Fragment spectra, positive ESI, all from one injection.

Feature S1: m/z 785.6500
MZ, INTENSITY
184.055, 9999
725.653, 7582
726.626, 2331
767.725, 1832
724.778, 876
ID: Tentative composition C45H90N2O6P+. Much of the strong signal is not assigned to this ion. It comes off at 1349 s.

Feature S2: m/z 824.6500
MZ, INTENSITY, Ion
184.052, 9999, 
764.699, 7519, 
765.653, 4948, C47H90O5P+ loss of CHNO2
763.724, 1212, 
641.618, 572, 
795.449, 381, 
640.697, 243, 
510.460, 220, 
ID: Tentative composition C48H91NO7P+. This scan alone may not settle the call. It comes off at 1355 s.

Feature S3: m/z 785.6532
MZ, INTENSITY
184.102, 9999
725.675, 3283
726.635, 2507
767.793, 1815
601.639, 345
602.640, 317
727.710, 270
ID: Likely the lipid SM 40:2;O2 (C45H89N2O6P, [M+H]+). It comes off at 1314 s.

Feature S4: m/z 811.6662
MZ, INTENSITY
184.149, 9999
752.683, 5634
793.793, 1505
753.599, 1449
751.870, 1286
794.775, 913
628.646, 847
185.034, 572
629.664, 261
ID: The ion is C47H92N2O6P+. This scan alone may not settle the call. Much of the strong signal is not assigned to this ion. It comes off at 1324 s.

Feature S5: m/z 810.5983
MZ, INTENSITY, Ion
146.982, 9999, C2H5NaO4P+
184.074, 7553, 
627.533, 7109, 
605.552, 4543, 
751.526, 2368, C41H77NaO8P+ loss of C3H9N
628.538, 2085, 
606.556, 1376, 
810.601, 957, C44H86NNaO8P+ (precursor)
752.532, 786, 
467.255, 536, C23H41NaO6P+
125.000, 267, 
265.253, 212, 
ID: The ion is C44H86NNaO8P+. This scan alone may not settle the call. It comes off at 1316 s.

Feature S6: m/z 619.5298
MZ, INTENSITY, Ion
619.531, 9999, C39H71O5+ (precursor)
527.484, 7978, C36H63O2+ loss of C3H8O3
545.495, 7729, C36H65O3+ loss of C3H6O2
601.521, 5258, C39H69O4+ loss of H2O
95.086, 3525, C7H11+
109.101, 3100, C8H13+
121.101, 2241, C9H13+
123.117, 2178, C9H15+
97.101, 2148, C7H13+
135.117, 2131, C10H15+
149.133, 1429, C11H17+
263.238, 1312, C18H31O+
111.117, 1199, C8H15+
509.473, 1166, C36H61O+
147.117, 1124, C11H15+
337.275, 1120, C21H37O3+
137.133, 1102, C10H17+
133.102, 1086, C10H13+
163.149, 1008, C12H19+
161.133, 997, C12H17+
339.290, 994, C21H39O3+
107.086, 929, C8H11+
ID: C39H71O5+; most likely C39H70O5 as [M+H]+. No structure assigned. It comes off at 1351 s.

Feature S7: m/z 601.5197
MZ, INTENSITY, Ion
601.521, 9999, C39H69O4+ (precursor)
95.086, 2634, C7H11+
109.101, 1817, C8H13+
263.238, 1542, C18H31O+
545.495, 1514, C36H65O3+ loss of C3H4O
121.102, 1398, C9H13+
135.117, 1365, C10H15+
123.117, 1128, C9H15+
527.484, 940, C36H63O2+ loss of C3H6O2
265.253, 925, C18H33O+
97.101, 885, C7H13+
149.133, 875, C11H17+
137.133, 625, C10H17+
107.086, 617, C8H11+
93.070, 561, C7H9+
163.149, 556, C12H19+
247.243, 537, C18H31+
245.227, 536, C18H29+
111.117, 449, C8H15+
151.149, 440, C11H19+
133.102, 435, C10H13+
161.133, 412, C12H17+
ID: Tentative composition C39H69O4+. It comes off at 1347 s.

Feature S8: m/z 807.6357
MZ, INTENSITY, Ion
624.571, 9999, 
748.564, 3838, C42H80NNaO6P+ loss of C3H9N
625.575, 1271, 
146.982, 1145, C2H5NaO4P+
749.569, 505, 
807.638, 316, C45H89N2NaO6P+ (precursor)
584.579, 277, 
602.590, 239, 
ID: Tentatively the lipid SM 40:2;O2 (C45H89N2O6P, [M+Na]+). It comes off at 1332 s.

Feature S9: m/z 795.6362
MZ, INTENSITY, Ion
612.571, 9999, 
736.565, 3381, C41H80NNaO6P+ loss of C3H9N
613.575, 2663, 
146.982, 1708, C2H5NaO4P+
737.568, 1025, 
572.579, 303, 
590.590, 253, 
795.639, 213, C44H89N2NaO6P+ (precursor)
ID: C44H89N2NaO6P+; most likely C44H89N2O6P as [M+Na]+. No structure assigned. Class: Sphingolipids. It comes off at 1359 s.

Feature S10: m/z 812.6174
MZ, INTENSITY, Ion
752.636, 9999, 
753.560, 2776, 
184.070, 2719, 
751.821, 1286, 
628.582, 1224, 
629.659, 427, C44H85O+
687.634, 212, 
627.621, 203, 
ID: C46H87NO8P+; most likely C46H86NO8P as [M+H]+. No structure assigned. Class: Glycerophospholipids. It comes off at 1315 s.

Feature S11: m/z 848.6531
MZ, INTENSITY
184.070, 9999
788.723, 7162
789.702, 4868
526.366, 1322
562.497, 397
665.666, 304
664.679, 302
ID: Tentative composition C50H91NO7P+. It comes off at 1362 s.

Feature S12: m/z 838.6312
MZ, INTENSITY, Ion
184.109, 9999, C6H19NO3P+
778.661, 5761, 
779.653, 3000, 
654.640, 756, C41H84NO4+
777.783, 665, 
655.737, 518, 
552.427, 235, 
ID: Tentatively the lipid PC 40:4 (C48H88NO8P, [M+H]+). It comes off at 1331 s.

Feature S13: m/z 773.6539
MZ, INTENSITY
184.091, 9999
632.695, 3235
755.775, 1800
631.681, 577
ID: Tentative composition C44H90N2O6P+. This scan alone may not settle the call. Much of the strong signal is not assigned to this ion. It comes off at 1345 s.

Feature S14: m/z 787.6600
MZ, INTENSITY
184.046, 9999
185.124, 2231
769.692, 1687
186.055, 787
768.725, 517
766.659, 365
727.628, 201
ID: Tentative composition C45H90N2O6P+. The selected precursor is its M+2 isotope peak. It comes off at 1316 s.

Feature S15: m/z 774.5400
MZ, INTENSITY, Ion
731.530, 9999, C43H74NO6P+•
184.066, 3928, 
633.575, 1597, 
651.603, 762, 
414.279, 698, 
185.053, 666, 
481.266, 378, 
732.228, 218, 
ID: Tentative composition C45H77NO7P+. It comes off at 1312 s.

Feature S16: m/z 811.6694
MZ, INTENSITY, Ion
184.037, 9999, C4H11NO5P+
751.668, 3056, 
793.727, 2176, 
752.631, 1076, C45H87NO5P+ loss of C2H5NO
750.820, 210, 
ID: Likely the lipid SM 42:3;O2 (C47H91N2O6P, [M+H]+). This scan alone may not settle the call. It comes off at 1346 s.

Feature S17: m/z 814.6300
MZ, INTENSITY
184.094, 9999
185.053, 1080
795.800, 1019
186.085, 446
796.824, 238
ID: The ion is C46H89NO8P+. This scan alone may not settle the call. It comes off at 1331 s.

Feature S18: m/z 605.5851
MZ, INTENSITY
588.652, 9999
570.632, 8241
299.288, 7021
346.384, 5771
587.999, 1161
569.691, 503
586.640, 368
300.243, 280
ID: Likely inorganic or metal-containing ion. It comes off at 1360 s.

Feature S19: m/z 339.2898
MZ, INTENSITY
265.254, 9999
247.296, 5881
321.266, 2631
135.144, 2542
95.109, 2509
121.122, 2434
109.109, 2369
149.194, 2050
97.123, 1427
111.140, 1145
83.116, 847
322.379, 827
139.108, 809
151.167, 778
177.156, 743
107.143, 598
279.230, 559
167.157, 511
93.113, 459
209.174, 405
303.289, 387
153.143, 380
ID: C21H39O3+; most likely C21H38O3 as [M+H]+. No structure assigned. It comes off at 1352 s.

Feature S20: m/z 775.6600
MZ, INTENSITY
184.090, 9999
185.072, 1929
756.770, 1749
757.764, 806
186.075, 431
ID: Tentative composition C44H90N2O6P+. The selected precursor is its M+2 isotope peak. It comes off at 1359 s.

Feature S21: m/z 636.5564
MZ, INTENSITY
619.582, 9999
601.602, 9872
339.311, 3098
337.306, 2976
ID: Tentative composition C39H74NO5+. This scan alone may not settle the call. Much of the strong signal is not assigned to this ion. It comes off at 1347 s.

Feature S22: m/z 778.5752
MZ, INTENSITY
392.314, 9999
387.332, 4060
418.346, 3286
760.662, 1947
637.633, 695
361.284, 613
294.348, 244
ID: The ion is C45H81NO7P+. This scan alone may not settle the call. It comes off at 1314 s.

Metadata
Mass spectrometer: LTQ Velos ETD
Preparation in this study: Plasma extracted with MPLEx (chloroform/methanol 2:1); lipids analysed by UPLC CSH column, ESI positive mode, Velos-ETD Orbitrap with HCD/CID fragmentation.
Study design: Plasma lipidomics (LC-MS/MS) and metabolomics of patients with undiagnosed diseases and their family members, compared with a reference population of healthy individuals. Runs include blanks and NIST plasma and pooled QC samples across batches.
Run type: pooled QC
Method: LC-MS/MS lipidomics, positive mode
Title: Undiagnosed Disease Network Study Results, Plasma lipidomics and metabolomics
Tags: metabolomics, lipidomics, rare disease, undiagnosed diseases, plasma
